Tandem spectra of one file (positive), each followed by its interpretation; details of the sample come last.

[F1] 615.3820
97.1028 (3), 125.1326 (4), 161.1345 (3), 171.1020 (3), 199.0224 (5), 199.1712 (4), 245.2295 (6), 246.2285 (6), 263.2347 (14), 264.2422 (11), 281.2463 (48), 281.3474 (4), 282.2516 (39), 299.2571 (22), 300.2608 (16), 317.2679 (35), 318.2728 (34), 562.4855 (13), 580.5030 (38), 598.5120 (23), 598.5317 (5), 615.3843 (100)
Best ion formula, uncertain: C34H56NaO8+. Another ion of the same compound would help confirm this. tR 184 s.

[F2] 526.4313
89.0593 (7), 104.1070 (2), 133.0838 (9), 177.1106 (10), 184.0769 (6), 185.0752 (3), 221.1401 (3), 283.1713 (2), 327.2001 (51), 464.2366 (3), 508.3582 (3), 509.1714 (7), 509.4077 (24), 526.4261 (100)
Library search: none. No confident formula. Precursor loses NH3 to 509.4077. By mass alone: 89.0593 C4H9O2+. tR 187 s.

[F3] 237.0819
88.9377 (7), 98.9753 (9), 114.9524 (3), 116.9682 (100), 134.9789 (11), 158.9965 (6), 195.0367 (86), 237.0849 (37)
Reads as calcium adduct ion (CaC8H21O3S+). (p = 0.93). tR 182 s.

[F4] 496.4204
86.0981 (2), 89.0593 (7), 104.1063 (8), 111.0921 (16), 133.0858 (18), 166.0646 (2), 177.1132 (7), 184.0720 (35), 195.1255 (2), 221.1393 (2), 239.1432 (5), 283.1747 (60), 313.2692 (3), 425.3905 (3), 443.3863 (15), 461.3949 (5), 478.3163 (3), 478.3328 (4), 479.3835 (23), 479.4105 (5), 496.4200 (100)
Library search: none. No confident formula. By mass alone: 111.0921 C6H11N2+, 104.1063 C5H14NO+, 89.0593 C4H9O2+. tR 186 s.

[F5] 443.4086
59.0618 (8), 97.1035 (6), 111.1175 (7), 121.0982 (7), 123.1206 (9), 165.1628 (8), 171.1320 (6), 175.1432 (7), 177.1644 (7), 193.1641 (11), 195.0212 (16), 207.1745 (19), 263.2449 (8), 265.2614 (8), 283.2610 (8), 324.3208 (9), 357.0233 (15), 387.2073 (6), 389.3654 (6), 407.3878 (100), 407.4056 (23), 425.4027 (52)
Best ion formula, uncertain: C27H55O4+. (p = 0.90). tR 183 s.
Peak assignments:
- 111.1175 C8H15+
- 165.1628 C12H21+
- 177.1644 C13H21+
- 207.1745 C14H23O+
- 389.3654 C23H49O4+
- 407.3878 C27H51O2+
Candidates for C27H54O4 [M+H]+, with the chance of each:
- CCCCCCCCCCC(O)C1OC(C)(C)OC1C(O)CCCCCCCCCC 10%
- other 90%

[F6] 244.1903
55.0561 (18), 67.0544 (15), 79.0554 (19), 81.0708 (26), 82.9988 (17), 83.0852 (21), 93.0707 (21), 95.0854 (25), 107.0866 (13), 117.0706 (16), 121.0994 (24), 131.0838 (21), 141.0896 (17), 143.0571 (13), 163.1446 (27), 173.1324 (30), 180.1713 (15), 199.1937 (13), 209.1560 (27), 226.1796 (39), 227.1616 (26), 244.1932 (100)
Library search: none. No confident formula. Precursor loses H2O to 226.1796. By mass alone: 95.0854 C7H11+, 83.0852 C6H11+, 81.0708 C6H9+, 67.0544 C5H7+. tR 185 s.

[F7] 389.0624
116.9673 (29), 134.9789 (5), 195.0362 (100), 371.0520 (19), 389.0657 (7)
Possibly a dimer of the ion at 195.0362. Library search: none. No confident formula. Precursor loses H2O to 371.0520. tR 183 s.

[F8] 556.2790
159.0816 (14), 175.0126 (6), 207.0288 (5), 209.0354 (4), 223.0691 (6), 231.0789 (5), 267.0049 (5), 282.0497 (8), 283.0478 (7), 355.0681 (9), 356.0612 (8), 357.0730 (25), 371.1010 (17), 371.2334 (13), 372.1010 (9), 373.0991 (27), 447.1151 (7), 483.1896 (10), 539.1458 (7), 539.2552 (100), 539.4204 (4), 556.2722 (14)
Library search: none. Ranked ion formulas (unconfirmed): C33H38N3O5+ (score 0.37, explains 72%). Precursor loses NH3 to 539.2552. tR 184 s.

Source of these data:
Source: Homo sapiens
Material: fasted plasma
Clinical group: bipolar disorder (type I)
Method: positive mode QTOF
Title: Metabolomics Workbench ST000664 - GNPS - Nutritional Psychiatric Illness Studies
